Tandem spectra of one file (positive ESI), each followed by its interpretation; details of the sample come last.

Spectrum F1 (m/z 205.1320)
109.032 (48), 110.977 (55), 117.070 (47, C9H9+), 121.099 (41), 133.029 (48), 133.098 (80), 134.982 (46), 146.072 (53), 149.194 (42), 153.064 (65), 154.951 (42), 155.966 (42), 162.973 (124), 165.125 (50, C9H18NaO+), 178.119 (431, C9H17NNaO+), 180.003 (46), 186.958 (50), 189.123 (42), 190.167 (45), 197.026 (66), 201.061 (53), 205.129 (999, precursor)
Ion formula C10H18N2NaO+; adduct and structure open. A better scan would help confirm this. (p = 0.92). Eluted at 190 s.

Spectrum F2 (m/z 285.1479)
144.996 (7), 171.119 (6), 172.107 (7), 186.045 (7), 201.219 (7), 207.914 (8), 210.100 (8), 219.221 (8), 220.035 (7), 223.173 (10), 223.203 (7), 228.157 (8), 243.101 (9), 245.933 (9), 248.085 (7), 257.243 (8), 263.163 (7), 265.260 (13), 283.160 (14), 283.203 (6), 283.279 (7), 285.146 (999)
Best ion formula, uncertain: C16H22NaO3+. This ion alone may not settle the call. Eluted at 333 s.

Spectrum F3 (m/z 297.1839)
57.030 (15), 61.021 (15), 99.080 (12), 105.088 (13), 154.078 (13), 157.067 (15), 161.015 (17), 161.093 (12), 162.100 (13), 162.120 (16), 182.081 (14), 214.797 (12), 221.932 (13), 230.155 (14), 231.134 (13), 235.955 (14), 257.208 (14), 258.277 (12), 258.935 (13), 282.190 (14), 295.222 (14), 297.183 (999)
Best ion formula, uncertain: C18H26NaO2+. This ion alone may not settle the call. Eluted at 385 s.

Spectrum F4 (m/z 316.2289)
119.086 (21, C9H11+), 143.084 (15, C11H11+), 145.105 (20), 149.024 (15), 150.022 (15), 157.102 (23, C12H13+), 159.082 (16, C11H11O+), 161.060 (44, C10H9O2+), 170.108 (19), 171.118 (19, C13H15+), 173.132 (23, C13H17+), 183.117 (40, C14H15+), 201.128 (18, C14H17O+), 211.109 (41), 213.124 (24), 229.122 (131, C15H17O2+), 230.124 (30), 242.192 (16, C17H24N+), 248.165 (16, C15H22NO2+), 272.235 (15, C19H30N+), 298.216 (18, C20H28NO+), 316.227 (999, precursor)
Best ion formula, uncertain: C20H30NO2+. (p = 0.84). Eluted at 400 s.

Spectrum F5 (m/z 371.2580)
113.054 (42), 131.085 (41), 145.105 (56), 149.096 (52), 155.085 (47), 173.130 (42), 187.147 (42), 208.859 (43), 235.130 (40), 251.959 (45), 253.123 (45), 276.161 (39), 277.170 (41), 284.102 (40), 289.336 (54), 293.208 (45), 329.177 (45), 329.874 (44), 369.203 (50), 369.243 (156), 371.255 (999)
Best ion formula, uncertain: C24H35O3+. A better scan would help confirm this. Eluted at 482 s.

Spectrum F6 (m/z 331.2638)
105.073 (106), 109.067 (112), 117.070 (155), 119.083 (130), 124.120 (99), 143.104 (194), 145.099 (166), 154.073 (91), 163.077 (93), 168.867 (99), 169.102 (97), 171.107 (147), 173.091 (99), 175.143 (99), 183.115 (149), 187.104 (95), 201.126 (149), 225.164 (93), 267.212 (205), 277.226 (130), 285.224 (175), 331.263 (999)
Best ion formula, uncertain: C22H35O2+. Eluted at 495 s.

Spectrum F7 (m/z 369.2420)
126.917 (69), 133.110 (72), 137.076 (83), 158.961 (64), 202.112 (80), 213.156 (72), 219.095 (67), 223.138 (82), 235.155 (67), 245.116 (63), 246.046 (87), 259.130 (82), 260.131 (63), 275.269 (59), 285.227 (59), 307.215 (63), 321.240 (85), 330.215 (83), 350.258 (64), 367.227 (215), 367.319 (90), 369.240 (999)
Best ion formula, uncertain: C24H33O3+. This ion alone may not settle the call. Eluted at 500 s.

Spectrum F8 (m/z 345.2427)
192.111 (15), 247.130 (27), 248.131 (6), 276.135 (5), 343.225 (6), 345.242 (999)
Best ion formula, uncertain: C22H33O3+. Eluted at 502 s.

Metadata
Species: Cyanobacteria
Acquired on: maXis
Preparation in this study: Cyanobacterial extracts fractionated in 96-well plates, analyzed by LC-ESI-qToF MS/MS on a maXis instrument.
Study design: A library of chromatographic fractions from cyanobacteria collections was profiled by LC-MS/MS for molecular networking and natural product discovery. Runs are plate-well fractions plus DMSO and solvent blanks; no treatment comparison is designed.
Run details: method: LC-ESI-qToF MS/MS, maXis
Title: Cyanobacteria
